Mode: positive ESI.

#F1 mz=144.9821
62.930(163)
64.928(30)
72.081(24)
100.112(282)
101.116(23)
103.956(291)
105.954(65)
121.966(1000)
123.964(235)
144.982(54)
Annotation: Likely inorganic or metal-containing ion. Retention 6.8 min.

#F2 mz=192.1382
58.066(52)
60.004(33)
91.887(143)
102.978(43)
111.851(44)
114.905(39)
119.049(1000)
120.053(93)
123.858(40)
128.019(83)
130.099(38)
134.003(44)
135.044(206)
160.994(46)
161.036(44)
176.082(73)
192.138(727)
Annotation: The ion is C12H18NO+. Likely class: Benzene and substituted derivatives. This scan alone may not settle the call. Retention 6.9 min.
Peaks: m/z 58.066 C3H8N+ loss of C9H10O | m/z 119.049 C8H7O+ loss of C4H11N | m/z 192.138 precursor

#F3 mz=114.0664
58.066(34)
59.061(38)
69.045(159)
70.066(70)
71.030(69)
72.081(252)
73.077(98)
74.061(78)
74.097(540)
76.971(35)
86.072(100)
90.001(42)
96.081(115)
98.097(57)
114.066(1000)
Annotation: Tentative composition C4H8N3O+. The call may need more than this one scan. Retention 6.9 min.

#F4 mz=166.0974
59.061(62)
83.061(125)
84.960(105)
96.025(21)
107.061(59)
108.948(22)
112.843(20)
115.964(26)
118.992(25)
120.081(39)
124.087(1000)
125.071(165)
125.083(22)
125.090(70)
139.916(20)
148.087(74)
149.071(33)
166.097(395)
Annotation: Ion C8H12N3O+, likely [M+H]+ of C8H11N3O; structure open. Retention 6.9 min.
Ranked candidates for C8H11N3O [M+H]+: 0.09 N-(2,5-dimethylpyrimidin-4-yl)acetamide, CC(=O)Nc1nc(C)ncc1C (in silico) | 0.04 CC(=O)Nc1cnc(C)nc1C (in silico) | 0.04 CC(=O)Nc1nc(C)cnc1C (in silico) | 0.83 something else
Peaks: m/z 59.061 C2H7N2+ loss of C6H5NO | m/z 83.061 C4H7N2+ loss of C4H5NO | m/z 107.061 C6H7N2+ loss of C2H5NO | m/z 124.087 C6H10N3+ loss of C2H2O | m/z 125.071 C6H9N2O+ loss of C2H3N | m/z 148.087 C8H10N3+ loss of H2O | m/z 166.097 precursor

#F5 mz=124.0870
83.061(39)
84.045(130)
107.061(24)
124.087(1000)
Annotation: The ion is C6H10N3+. Retention 6.9 min.

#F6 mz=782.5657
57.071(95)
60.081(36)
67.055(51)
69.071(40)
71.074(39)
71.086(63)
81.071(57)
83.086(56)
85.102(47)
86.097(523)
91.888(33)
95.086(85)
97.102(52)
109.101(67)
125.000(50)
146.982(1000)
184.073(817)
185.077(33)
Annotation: Ion C42H82NNaO8P+, likely [M+Na]+ of C42H82NO8P; structure open. Likely class: Glycerophospholipids. Retention 7.0 min.
Peaks: m/z 57.071 C4H9+ | m/z 67.055 C5H7+ | m/z 71.086 C5H11+ | m/z 81.071 C6H9+ | m/z 83.086 C6H11+ | m/z 85.102 C6H13+ | m/z 86.097 C5H12N+ | m/z 95.086 C7H11+ | m/z 97.102 C7H13+ | m/z 109.101 C8H13+ | m/z 146.982 C2H5NaO4P+

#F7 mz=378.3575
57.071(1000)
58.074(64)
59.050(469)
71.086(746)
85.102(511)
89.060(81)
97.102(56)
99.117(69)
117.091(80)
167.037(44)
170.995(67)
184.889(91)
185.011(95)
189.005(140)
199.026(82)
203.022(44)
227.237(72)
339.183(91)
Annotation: [M+NH4]+ of C21H44O4; a weak lead is 1-[1-(1-dodecoxypropan-2-yloxy)propan-2-yloxy]propan-2-ol, CCCCCCCCCCCCOCC(C)OCC(C)OCC(C)O or something close to it. Likely class: Organooxygen compounds. Retention 7.0 min.
Ranked candidates for C21H44O4 [M+NH4]+: 0.67 1-[1-(1-dodecoxypropan-2-yloxy)propan-2-yloxy]propan-2-ol, CCCCCCCCCCCCOCC(C)OCC(C)OCC(C)O | 0.08 2-[2-(2-dodecoxypropoxy)propoxy]propan-1-ol, CCCCCCCCCCCCOC(C)COC(C)COC(C)CO | 0.25 something else
Peaks: m/z 57.071 C4H9+ | m/z 59.050 C3H7O+ | m/z 71.086 C5H11+ | m/z 85.102 C6H13+ | m/z 97.102 C7H13+ | m/z 99.117 C7H15+ | m/z 117.091 C6H13O2+

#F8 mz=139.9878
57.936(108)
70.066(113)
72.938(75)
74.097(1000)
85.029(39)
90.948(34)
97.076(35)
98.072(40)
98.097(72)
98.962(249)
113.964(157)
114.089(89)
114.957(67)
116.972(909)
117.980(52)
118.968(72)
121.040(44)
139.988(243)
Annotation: Likely inorganic or metal-containing ion. This scan alone may not settle the call. Retention 7.0 min.

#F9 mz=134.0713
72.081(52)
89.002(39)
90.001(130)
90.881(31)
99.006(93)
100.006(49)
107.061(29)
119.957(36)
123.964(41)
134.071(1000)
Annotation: Tentative composition C7H8N3+. This scan alone may not settle the call. Retention 7.1 min.

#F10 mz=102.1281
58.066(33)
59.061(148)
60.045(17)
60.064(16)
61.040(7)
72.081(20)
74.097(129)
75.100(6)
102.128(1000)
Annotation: The ion is C6H16N+. Likely class: Organonitrogen compounds. Retention 7.1 min.
Peaks: m/z 58.066 C3H8N+ loss of C3H8 | m/z 72.081 C4H10N+ loss of C2H6 | m/z 74.097 C4H12N+ loss of C2H4 | m/z 102.128 precursor

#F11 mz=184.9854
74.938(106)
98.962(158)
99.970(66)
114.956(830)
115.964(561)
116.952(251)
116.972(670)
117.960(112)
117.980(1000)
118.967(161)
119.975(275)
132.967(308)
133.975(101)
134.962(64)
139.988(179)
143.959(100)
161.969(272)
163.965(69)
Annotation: Likely inorganic or metal-containing ion. This scan alone may not settle the call. Retention 7.1 min.

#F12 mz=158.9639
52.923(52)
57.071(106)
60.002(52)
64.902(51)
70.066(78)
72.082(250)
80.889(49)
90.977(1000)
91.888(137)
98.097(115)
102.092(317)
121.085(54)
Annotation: Likely inorganic or metal-containing ion. This scan alone may not settle the call. Retention 7.2 min.

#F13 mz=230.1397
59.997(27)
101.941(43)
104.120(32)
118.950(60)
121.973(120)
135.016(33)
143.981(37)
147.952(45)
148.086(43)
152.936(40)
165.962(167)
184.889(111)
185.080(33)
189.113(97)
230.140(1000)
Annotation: The ion is C12H16N5+. This scan alone may not settle the call. Retention 7.2 min.

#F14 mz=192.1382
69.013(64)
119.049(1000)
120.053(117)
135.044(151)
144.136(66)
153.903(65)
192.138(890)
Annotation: The ion is C12H18NO+. This scan alone may not settle the call. Retention 7.2 min.
Peaks: m/z 119.049 C8H7O+ loss of C4H11N | m/z 192.138 precursor

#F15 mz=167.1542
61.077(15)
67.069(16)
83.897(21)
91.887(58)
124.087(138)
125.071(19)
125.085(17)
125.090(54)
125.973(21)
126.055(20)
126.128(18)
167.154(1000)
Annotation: Tentative composition C10H19N2+. This scan alone may not settle the call. Retention 7.3 min.

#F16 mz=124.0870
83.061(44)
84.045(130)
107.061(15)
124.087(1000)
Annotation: The ion is C6H10N3+. Retention 7.3 min.

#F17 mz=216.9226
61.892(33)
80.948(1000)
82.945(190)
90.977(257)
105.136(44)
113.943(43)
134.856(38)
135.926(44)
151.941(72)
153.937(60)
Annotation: Likely salt cluster ion: C2O2ClF3Na3+. Retention 7.3 min.

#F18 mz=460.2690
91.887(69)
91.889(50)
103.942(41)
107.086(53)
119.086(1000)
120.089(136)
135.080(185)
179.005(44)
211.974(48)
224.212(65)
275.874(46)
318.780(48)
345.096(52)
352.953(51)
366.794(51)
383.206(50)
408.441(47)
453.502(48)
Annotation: Tentative composition C26H38NO6+. This scan alone may not settle the call. Retention 7.3 min.
Peaks: m/z 107.086 C8H11+ | m/z 119.086 C9H11+ | m/z 135.080 C9H11O+

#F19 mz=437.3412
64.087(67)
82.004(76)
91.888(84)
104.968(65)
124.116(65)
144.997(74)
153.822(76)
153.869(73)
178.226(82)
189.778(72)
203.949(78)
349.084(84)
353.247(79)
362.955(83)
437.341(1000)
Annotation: Tentative composition C30H45O2+. This scan alone may not settle the call. Retention 7.3 min.

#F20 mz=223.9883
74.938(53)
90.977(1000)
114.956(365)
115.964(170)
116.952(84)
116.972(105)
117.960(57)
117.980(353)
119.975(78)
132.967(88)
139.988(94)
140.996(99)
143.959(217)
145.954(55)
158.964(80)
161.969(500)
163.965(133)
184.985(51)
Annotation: Likely inorganic or metal-containing ion. Retention 7.3 min.

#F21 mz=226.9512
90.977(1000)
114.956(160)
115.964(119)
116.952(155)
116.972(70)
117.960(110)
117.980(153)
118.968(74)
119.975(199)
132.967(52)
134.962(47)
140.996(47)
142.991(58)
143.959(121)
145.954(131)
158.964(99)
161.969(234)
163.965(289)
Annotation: Likely inorganic or metal-containing ion. Retention 7.3 min.

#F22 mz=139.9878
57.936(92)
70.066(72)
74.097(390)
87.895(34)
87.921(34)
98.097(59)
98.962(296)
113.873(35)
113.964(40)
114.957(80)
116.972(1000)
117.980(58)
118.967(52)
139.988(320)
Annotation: Likely inorganic or metal-containing ion. Retention 7.4 min.

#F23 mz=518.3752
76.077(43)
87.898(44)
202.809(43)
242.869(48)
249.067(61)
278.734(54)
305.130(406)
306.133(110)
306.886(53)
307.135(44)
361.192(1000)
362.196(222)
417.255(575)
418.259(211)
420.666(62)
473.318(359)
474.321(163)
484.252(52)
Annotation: Neutral losses: C2H7N to 473.318. Formula candidates: C31H53NO3P+ (41% of fragment height). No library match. Retention 7.5 min.

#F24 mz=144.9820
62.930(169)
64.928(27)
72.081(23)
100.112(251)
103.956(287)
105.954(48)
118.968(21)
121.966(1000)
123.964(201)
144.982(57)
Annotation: Likely inorganic or metal-containing ion. Retention 7.5 min.

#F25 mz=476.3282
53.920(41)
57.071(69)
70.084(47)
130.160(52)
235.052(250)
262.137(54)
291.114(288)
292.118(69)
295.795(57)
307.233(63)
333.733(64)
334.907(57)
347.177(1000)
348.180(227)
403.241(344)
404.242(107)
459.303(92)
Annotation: Tentatively bis(2,4-ditert-butylphenyl) hydrogen phosphite, CC(C)(C)c1ccc(OP(O)Oc2ccc(C(C)(C)C)cc2C(C)(C)C)c(C(C)(C)C)c1 (C28H43O3P, [M+NH4]+). Likely class: Benzene and substituted derivatives. Retention 7.5 min.
Ranked candidates for C28H43O3P [M+NH4]+: 0.57 bis(2,4-ditert-butylphenyl) hydrogen phosphite, CC(C)(C)c1ccc(OP(O)Oc2ccc(C(C)(C)C)cc2C(C)(C)C)c(C(C)(C)C)c1 | 0.43 something else
Peaks: m/z 57.071 C4H9+ | m/z 235.052 C12H12O3P+ | m/z 291.114 C16H20O3P+ loss of C12H27N | m/z 347.177 C20H28O3P+ loss of C8H19N | m/z 403.241 C24H36O3P+ loss of C4H11N | m/z 459.303 C28H44O3P+ loss of NH3

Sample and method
Organism: Homo sapiens
Instrument: Q Exactive
Study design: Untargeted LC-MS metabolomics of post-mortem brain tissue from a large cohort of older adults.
Material: brain tissue
Study: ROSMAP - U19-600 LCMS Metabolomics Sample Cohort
